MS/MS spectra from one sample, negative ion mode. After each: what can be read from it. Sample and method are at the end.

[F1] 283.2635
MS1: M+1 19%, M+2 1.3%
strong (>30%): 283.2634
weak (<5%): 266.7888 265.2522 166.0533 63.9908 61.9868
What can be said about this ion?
Composition C18H35O2-; not identified further. Retention 3.1 min. Collision energy 35.

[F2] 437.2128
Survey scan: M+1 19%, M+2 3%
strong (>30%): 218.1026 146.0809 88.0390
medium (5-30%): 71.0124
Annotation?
Composition C18H33N2O10-; not identified further. Retention 3.1 min. Collision energy 35.

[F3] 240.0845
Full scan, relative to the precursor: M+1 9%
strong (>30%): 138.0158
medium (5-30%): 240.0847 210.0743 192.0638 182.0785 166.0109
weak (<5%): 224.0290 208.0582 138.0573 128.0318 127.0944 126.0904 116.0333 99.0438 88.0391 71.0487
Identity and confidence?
Composition C9H15NNaO5-; not identified further. This ion alone may not settle the call. Retention 3.2 min. Collision energy 35.

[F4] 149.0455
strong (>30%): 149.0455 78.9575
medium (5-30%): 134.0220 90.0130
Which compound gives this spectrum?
Best ion formula, uncertain: C5H9O5-. The spectrum may be mixed. Retention 3.3 min. Collision energy 35.

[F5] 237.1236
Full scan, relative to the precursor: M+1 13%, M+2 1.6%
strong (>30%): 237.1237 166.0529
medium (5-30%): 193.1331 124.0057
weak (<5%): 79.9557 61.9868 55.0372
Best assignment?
Best ion formula, uncertain: C12H17N2O3-. This scan alone may not settle the call. Retention 3.3 min. Collision energy 35.

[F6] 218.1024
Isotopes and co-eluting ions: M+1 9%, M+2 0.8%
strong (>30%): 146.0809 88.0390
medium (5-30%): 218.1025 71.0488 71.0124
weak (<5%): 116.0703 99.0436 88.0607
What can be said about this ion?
pantothenic acid, CC(C)(CO)C(O)C(=O)NCCC(=O)O; C9H17NO5, [M-H]-. No standard was run. Retention 3.3 min. Collision energy 35.

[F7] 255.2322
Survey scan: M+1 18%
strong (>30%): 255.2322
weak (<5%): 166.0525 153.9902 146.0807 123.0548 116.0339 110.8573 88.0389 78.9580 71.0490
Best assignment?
Composition C16H31O2-; not identified further. Retention 3.4 min. Collision energy 35.

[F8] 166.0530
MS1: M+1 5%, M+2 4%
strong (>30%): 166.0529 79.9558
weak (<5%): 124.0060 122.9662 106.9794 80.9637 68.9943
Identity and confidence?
Likely inorganic or metal-containing ion. This scan alone may not settle the call. Retention 3.4 min. Collision energy 35.

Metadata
Source: Mus musculus
Mass spectrometer: Thermo Q Exactive Orbitrap
Study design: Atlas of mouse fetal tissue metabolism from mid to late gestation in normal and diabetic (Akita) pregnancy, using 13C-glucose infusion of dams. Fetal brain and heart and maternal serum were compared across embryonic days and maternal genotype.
Treatment: 13C-glucose infusion of dam for 3 hours
Material: fetal brain
Health: diabetic pregnancy (hyperglycemic)
Genotype: Akita diabetic dam
Time: embryonic day 15
Dataset: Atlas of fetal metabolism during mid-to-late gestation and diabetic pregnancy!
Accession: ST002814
